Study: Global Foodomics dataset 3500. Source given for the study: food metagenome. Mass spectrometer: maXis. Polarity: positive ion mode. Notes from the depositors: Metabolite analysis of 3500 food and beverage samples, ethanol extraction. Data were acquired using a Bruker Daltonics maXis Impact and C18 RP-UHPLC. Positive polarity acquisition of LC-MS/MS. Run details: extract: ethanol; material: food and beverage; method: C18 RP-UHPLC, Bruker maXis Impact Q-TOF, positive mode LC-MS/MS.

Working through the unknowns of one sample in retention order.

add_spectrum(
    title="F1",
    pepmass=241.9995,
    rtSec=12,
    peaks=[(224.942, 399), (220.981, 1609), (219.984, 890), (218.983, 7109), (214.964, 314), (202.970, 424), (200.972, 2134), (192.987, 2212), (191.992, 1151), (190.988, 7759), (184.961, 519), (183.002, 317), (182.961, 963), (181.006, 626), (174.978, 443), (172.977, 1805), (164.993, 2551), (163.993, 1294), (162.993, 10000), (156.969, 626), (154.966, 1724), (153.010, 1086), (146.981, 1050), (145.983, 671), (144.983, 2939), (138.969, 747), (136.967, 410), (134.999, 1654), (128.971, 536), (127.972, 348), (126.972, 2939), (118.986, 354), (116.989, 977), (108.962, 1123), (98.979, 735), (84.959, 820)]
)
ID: Likely inorganic or metal-containing ion.

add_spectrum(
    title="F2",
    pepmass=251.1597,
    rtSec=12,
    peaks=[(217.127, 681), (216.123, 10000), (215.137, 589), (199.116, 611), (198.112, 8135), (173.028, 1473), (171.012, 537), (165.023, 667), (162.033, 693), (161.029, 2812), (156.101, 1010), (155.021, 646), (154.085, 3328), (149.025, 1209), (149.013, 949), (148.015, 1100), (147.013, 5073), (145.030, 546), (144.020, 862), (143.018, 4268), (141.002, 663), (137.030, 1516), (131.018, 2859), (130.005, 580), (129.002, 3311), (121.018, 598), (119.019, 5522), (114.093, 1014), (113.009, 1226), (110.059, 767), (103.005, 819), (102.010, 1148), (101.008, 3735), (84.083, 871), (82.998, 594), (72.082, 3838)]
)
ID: Composition C10H23N2O5+; not identified further. A better scan would help confirm this. Some main peaks are unassigned, so the spectrum may be mixed.

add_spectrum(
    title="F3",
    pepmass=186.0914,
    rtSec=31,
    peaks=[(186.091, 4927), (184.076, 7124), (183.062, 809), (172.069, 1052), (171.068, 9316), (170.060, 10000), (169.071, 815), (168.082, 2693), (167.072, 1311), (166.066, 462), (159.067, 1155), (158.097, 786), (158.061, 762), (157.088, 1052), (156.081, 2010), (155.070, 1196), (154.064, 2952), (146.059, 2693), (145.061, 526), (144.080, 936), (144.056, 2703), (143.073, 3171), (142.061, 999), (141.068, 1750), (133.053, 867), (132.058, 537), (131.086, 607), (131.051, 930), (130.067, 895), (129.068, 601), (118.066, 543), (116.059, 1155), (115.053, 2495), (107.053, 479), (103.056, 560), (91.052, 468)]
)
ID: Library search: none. Formula candidates: C12H12NO+ (score 0.96, explains 60%). Top candidate: [M+H]+ of C12H11NO. Under C12H12NO+: assigned ions: 170.060 C11H8NO+, 158.097 C11H12N+, 158.061 C10H8NO+, 156.081 C11H10N+, 131.086 C10H11+, 115.053 C9H7+. Mass differences fit H2O to 168.082, CH2O to 156.081, CH4O to 154.064.

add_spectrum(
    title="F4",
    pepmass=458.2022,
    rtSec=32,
    peaks=[(186.094, 324), (167.089, 888), (166.086, 7666, "C9H12NO2+"), (149.062, 445), (131.050, 454, "C9H7O+"), (121.085, 1131), (120.081, 10000, "C8H10N+")]
)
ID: Tentative composition C21H32NO10+. Likely class: Carboxylic acids and derivatives.

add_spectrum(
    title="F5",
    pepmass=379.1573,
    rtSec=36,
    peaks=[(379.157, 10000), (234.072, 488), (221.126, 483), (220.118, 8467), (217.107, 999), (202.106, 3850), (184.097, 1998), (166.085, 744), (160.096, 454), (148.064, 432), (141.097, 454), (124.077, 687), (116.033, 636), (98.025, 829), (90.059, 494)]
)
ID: Composition C14H28NaO10+; not identified further. A better scan would help confirm this. Some main peaks are unassigned, so the spectrum may be mixed.

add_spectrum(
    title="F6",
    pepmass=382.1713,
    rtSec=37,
    peaks=[(252.073, 1051), (221.121, 877), (220.118, 10000, "C9H18NO5+"), (203.112, 597), (203.053, 348), (202.107, 4299, "C9H16NO4+"), (185.102, 328), (184.097, 3418, "C9H14NO3+"), (174.113, 562, "C8H16NO3+"), (160.097, 485, "C7H14NO3+"), (142.088, 580), (124.076, 1005, "C7H10NO+"), (116.035, 540, "C4H6NO3+"), (103.075, 346), (98.024, 450, "C4H4NO2+"), (90.055, 1639, "C3H8NO2+"), (85.064, 363)]
)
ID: [M+H]+ of C15H27NO10; a weak lead is CC(C)(COC1OC(CO)C(O)C(O)C1O)C(O)C(=O)NCCC(=O)O or something close to it.
Ranked candidates for C15H27NO10 [M+H]+: 0.24 CC(C)(COC1OC(CO)C(O)C(O)C1O)C(O)C(=O)NCCC(=O)O | 0.76 not listed

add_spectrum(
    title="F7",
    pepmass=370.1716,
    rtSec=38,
    peaks=[(370.174, 488, "C15H24N5O6+ (precursor)"), (239.133, 1077), (238.130, 10000, "C10H16N5O2+"), (220.120, 2424, "C10H14N5O+"), (202.110, 455), (191.075, 303), (163.039, 625, "C9H7O3+"), (155.068, 322), (148.060, 546, "C5H10NO4+"), (137.061, 1279), (136.060, 1738, "C4H10NO4+")]
)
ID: [M+H]+ of C15H23N5O6; a weak lead is CC(C)(O)C(O)CNc1ncnc2c1ncn2C1OC(CO)C(O)C1O or something close to it. Likely class: Purine nucleosides.
Ranked candidates for C15H23N5O6 [M+H]+: 0.18 CC(C)(O)C(O)CNc1ncnc2c1ncn2C1OC(CO)C(O)C1O | 0.07 OCC(CO)CCNc1ncnc2c1ncn2C1OC(CO)C(O)C1O (in silico) | 0.04 CC(O)(CO)CCNc1ncnc2c1ncn2C1OC(CO)C(O)C1O (in silico) | 0.71 not listed

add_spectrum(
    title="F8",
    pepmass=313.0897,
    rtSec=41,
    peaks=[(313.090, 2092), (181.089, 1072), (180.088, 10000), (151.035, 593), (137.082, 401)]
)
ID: Composition C12H18NaO8+; not identified further. A better scan would help confirm this. Some main peaks are unassigned, so the spectrum may be mixed.

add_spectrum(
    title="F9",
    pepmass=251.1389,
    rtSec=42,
    peaks=[(164.043, 432), (163.039, 10000, "C9H7O3+ caffeoyl acylium"), (145.028, 1848), (135.044, 3591, "C8H7O2+ (*C=Cc1ccc(O)c(O)c1)"), (117.034, 1425, "C8H5O+"), (89.038, 517, "C7H5+")]
)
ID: Likely Caffeoyl putrescin, NCCCCNC(=O)C=Cc1ccc(O)c(O)c1 (C13H18N2O3, [M+H]+).
Ranked candidates for C13H18N2O3 [M+H]+: 0.88 Caffeoyl putrescin, NCCCCNC(=O)C=Cc1ccc(O)c(O)c1 | 0.12 not listed

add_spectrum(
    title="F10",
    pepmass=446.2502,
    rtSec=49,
    peaks=[(446.250, 519, "C20H36N3O8+ (precursor)"), (285.198, 2032), (284.197, 10000, "C14H26N3O3+"), (267.189, 1693), (266.186, 9072, "C14H24N3O2+"), (249.179, 426), (248.177, 2382, "C16H24O2+•"), (243.048, 1080, "C8H9N3O6+•"), (143.100, 327), (142.097, 3594, "C6H12N3O+"), (141.053, 325), (125.071, 1949, "C6H9N2O+"), (124.086, 1589, "C6H10N3+"), (107.061, 699), (81.045, 340)]
)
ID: Likely formula C20H35N3O8 ([M+H]+, ion C20H36N3O8+).

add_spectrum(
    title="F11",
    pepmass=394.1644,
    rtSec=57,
    peaks=[(319.134, 1097), (265.124, 397), (248.095, 2207, "C10H18NO4S+"), (230.085, 337), (170.026, 321), (164.020, 334), (163.025, 689), (162.022, 10000, "C5H8NO3S+"), (145.067, 2365, "C7H13OS+"), (145.016, 444), (144.011, 3145, "C5H6NO2S+"), (142.032, 540, "C6H8NOS+"), (130.049, 482, "C5H8NO3+"), (129.065, 617), (127.058, 967, "C7H11S+"), (117.036, 620, "C5H9OS+"), (116.016, 3188, "C4H6NOS+"), (84.045, 600, "C4H6NO+")]
)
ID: [M+H]+ of C15H27N3O7S; a weak lead is CCCC(O)CSCC(NC(=O)CCC(N)C(=O)O)C(=O)NCC(=O)O or something close to it.
Ranked candidates for C15H27N3O7S [M+H]+: 0.09 NC(CCC(=O)NC(CSCCCCCO)C(=O)NCC(=O)O)C(=O)O | 0.09 CC(C)(CCO)SCC(NC(=O)CCC(N)C(=O)O)C(=O)NCC(=O)O | 0.05 CCCC(O)CSCC(NC(=O)CCC(N)C(=O)O)C(=O)NCC(=O)O | 0.77 not listed

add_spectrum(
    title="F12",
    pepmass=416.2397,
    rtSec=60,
    peaks=[(416.237, 927, "C19H34N3O7+ (precursor)"), (255.189, 1134), (254.186, 10000, "C13H24N3O2+"), (252.173, 464, "C18H22N+"), (239.150, 605, "C10H23O6+"), (237.180, 764), (236.176, 4868, "C13H22N3O+"), (218.165, 627, "C13H20N3+"), (133.086, 379), (112.087, 3262, "C5H10N3+"), (95.061, 1418, "C5H7N2+")]
)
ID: Likely formula C19H33N3O7 ([M+H]+, ion C19H34N3O7+).

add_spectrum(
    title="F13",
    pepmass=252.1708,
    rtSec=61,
    peaks=[(252.171, 1458, "C13H22N3O2+ (precursor)"), (112.087, 6636, "C5H10N3+"), (110.071, 557, "C5H8N3+"), (96.065, 413), (95.086, 2432, "C7H11+"), (95.061, 10000, "C5H7N2+")]
)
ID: Tentative composition C13H22N3O2+. Another ion of the same compound would help confirm this.

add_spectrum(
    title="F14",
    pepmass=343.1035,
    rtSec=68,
    peaks=[(181.050, 1816, "C9H9O4+"), (164.042, 753), (163.039, 10000, "C9H7O3+"), (147.045, 613, "C9H7O2+"), (145.028, 984, "C9H5O2+"), (135.044, 1107, "C8H7O2+"), (117.033, 307)]
)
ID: [M+H]+ of C15H18O9; a weak lead is Caffeic acid hexoside, O=C(C=Cc1ccc(O)c(O)c1)OC1OC(CO)C(O)C(O)C1O or something close to it.
Ranked candidates for C15H18O9 [M+H]+: 0.60 Caffeic acid hexoside, O=C(C=Cc1ccc(O)c(O)c1)OC1OC(CO)C(O)C(O)C1O | 0.04 Caffeic acid 3-glucoside, O=C(O)C=Cc1ccc(O)c(OC2OC(CO)C(O)C(O)C2O)c1 | 0.36 not listed

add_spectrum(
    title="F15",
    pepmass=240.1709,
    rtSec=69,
    peaks=[(240.172, 527, "C12H22N3O2+ (precursor)"), (223.164, 682), (222.160, 7734, "C12H20N3O+ loss of H2O"), (144.079, 551), (143.103, 364), (142.097, 4016, "C6H12N3O+ (*NC(CO)Cc1cnc[nH]1)"), (126.073, 469), (125.072, 8232, "C6H9N2O+ (*C(CO)Cc1cnc[nH]1)"), (124.087, 10000, "C6H10N3+"), (107.060, 5581, "C6H7N2+"), (95.060, 4250, "C5H7N2+"), (83.061, 341), (81.045, 5537, "C4H5N2+ (*Cc1cnc[nH]1)"), (80.050, 459, "C5H6N+")]
)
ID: Likely CCCCCC(=O)NC(CO)Cc1cnc[nH]1 (C12H21N3O2, [M+H]+).
Ranked candidates for C12H21N3O2 [M+H]+: 0.73 CCCCCC(=O)NC(CO)Cc1cnc[nH]1 | 0.27 not listed

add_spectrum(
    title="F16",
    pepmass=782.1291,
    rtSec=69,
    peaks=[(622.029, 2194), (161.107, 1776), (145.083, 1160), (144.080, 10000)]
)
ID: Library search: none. No formula scored well. Fragments with one fitting formula: 161.107 C10H13N2+, 144.080 C10H10N+.
